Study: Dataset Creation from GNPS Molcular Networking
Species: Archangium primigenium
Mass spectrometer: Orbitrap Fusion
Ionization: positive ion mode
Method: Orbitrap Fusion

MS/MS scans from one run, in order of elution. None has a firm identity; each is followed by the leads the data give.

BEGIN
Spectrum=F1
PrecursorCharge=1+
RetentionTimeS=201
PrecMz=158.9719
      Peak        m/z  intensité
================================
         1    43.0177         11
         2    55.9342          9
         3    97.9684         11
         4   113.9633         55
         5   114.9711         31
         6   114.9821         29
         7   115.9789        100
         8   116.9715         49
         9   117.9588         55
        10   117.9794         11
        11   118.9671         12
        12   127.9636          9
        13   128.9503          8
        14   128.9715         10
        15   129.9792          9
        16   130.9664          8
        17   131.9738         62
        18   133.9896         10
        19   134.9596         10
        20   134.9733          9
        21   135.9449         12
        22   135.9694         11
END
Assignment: Reads as inorganic or metal-containing ion. Confidence 0.80.

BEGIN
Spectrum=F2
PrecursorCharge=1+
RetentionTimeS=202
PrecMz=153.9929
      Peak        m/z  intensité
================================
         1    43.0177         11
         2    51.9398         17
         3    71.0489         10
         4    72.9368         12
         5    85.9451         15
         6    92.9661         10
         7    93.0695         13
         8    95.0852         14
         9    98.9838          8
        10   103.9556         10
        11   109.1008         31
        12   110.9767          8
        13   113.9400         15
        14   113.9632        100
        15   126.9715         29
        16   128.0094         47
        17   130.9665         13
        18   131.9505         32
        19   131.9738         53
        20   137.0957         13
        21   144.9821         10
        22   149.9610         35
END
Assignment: No confident formula. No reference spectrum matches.

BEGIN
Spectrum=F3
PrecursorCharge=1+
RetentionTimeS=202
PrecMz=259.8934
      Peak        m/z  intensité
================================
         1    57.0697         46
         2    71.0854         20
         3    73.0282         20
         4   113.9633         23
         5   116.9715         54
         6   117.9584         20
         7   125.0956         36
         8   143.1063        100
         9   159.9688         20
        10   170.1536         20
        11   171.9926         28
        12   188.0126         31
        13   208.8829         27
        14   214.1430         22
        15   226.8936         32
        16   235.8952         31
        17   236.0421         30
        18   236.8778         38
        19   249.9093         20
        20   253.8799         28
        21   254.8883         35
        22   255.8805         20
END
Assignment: Small ions: 57.0697 C4H9+. No confident formula. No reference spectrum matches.

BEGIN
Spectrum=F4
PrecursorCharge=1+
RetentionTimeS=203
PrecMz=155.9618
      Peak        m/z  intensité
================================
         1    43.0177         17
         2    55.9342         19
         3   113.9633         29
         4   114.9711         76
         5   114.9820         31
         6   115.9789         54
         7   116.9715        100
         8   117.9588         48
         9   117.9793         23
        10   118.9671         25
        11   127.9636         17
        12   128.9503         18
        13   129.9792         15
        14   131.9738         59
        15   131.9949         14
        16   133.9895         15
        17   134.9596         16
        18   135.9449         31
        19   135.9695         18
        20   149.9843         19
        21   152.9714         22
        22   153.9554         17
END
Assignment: Reads as inorganic or metal-containing ion. Confidence 0.65.

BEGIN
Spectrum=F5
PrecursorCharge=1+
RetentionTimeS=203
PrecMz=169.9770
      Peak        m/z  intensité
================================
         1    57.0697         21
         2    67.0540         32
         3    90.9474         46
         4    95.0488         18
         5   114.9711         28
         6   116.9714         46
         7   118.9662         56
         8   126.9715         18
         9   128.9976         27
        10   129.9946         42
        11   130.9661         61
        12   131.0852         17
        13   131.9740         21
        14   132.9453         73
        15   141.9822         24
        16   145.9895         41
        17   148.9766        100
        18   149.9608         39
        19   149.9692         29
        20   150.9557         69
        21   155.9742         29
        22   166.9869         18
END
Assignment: Reads as inorganic or metal-containing ion. Confidence 0.65.

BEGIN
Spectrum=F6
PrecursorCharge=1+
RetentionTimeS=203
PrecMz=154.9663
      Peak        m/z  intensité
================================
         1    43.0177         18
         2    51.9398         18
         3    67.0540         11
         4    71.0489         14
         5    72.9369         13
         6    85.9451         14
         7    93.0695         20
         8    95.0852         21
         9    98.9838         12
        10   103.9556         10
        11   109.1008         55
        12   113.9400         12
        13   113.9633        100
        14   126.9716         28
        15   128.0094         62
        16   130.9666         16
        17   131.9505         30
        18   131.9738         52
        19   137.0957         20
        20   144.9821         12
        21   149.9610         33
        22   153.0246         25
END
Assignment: Likely chromium adduct ion: CrC3H5NO3+. Confidence 0.62.

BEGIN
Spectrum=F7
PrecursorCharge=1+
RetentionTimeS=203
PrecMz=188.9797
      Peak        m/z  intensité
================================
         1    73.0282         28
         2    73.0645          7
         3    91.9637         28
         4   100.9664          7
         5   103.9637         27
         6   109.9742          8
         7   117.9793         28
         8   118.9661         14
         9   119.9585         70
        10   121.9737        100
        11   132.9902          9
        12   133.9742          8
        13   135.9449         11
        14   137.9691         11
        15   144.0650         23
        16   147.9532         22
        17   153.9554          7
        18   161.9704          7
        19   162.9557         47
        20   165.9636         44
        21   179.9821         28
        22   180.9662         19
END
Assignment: Reads as inorganic or metal-containing ion. Confidence 0.80.

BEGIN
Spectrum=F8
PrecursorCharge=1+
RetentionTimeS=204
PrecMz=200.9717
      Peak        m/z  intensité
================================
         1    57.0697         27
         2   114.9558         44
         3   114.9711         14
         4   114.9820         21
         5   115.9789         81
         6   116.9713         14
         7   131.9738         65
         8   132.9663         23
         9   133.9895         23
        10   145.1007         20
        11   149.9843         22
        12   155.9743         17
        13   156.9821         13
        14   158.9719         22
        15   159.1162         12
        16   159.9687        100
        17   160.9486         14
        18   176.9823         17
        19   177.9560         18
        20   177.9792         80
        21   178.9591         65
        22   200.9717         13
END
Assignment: Reads as inorganic or metal-containing ion. Confidence 0.80.

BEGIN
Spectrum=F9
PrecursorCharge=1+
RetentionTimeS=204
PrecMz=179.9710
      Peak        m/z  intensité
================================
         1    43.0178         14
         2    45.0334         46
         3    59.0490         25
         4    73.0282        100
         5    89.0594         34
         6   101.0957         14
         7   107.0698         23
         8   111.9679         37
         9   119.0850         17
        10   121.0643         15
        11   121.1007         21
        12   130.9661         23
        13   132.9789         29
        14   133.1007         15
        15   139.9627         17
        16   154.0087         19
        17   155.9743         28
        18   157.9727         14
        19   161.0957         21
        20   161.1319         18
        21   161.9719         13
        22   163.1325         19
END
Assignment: Small ions: 43.0178 C2H3O+. No confident formula. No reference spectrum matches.

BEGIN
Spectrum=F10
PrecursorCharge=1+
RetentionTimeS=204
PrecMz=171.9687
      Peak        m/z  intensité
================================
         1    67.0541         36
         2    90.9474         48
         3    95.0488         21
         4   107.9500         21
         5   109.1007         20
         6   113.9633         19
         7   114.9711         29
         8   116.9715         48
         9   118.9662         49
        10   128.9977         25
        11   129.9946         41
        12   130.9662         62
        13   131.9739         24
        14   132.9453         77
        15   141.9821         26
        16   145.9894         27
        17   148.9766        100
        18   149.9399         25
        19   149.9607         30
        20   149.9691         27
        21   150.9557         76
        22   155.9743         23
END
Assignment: No confident formula. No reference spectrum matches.

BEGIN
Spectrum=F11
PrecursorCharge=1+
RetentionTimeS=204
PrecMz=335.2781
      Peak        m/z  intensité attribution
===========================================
         1    57.0697         29    C4H9+
         2    59.0490          5   C3H7O+
         3    71.0853         31   C5H11+
         4    85.1009         25   C6H13+
         5    87.0437          7  C4H7O2+
         6    89.0594        100
         7   107.0699          7 C4H11O3+
         8   133.0855         30
         9   151.0960         42 C6H15O4+
END
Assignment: Tentatively 2-[2-[2-(2-decoxyethoxy)ethoxy]ethoxy]ethanol, CCCCCCCCCCOCCOCCOCCOCCO or a related isomer (C18H38O5, [M+H]+). Confidence 0.69.
Chance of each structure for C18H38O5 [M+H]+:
2-[2-[2-(2-decoxyethoxy)ethoxy]ethoxy]ethanol, CCCCCCCCCCOCCOCCOCCOCCO 69%
other 31%

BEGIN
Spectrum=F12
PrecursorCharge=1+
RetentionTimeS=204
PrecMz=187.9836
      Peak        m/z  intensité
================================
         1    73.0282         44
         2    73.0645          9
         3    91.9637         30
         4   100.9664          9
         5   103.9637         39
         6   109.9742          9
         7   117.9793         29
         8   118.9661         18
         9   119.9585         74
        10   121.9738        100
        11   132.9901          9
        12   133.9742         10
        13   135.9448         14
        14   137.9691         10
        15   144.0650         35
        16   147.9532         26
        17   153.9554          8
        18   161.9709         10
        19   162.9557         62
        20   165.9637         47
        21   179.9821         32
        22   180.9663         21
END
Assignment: Reads as inorganic or metal-containing ion. Confidence 0.80.

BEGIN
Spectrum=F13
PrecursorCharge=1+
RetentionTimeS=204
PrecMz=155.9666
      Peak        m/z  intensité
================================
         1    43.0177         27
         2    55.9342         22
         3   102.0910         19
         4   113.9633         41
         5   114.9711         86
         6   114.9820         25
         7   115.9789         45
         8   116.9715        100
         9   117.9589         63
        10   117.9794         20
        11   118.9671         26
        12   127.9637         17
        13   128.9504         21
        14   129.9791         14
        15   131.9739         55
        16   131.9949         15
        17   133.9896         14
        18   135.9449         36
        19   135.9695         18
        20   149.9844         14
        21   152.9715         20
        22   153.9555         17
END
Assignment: Reads as inorganic or metal-containing ion. Confidence 0.80.

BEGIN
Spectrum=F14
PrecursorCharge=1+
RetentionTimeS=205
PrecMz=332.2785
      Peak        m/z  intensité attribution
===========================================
         1    57.0697         30    C4H9+
         2    59.0490          6   C3H7O+
         3    71.0853         30   C5H11+
         4    85.1009         26   C6H13+
         5    87.0437          7  C4H7O2+
         6    89.0593        100
         7   107.0698          6 C4H11O3+
         8   133.0854         30
         9   151.0960         41 C6H15O4+
END
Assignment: Best ion formula, uncertain: C18H38NO4+. Another ion of the same compound would help confirm this. Confidence 0.88.

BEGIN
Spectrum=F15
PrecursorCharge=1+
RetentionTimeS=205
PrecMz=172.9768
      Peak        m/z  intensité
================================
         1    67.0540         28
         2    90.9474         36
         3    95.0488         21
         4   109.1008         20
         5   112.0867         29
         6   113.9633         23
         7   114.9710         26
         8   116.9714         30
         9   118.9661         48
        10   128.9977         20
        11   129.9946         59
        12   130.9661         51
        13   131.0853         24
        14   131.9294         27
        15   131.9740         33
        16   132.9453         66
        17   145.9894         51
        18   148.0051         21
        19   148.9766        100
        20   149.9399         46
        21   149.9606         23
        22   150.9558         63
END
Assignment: Likely iron adduct ion: FeC5H6N2Na+. Confidence 0.96.
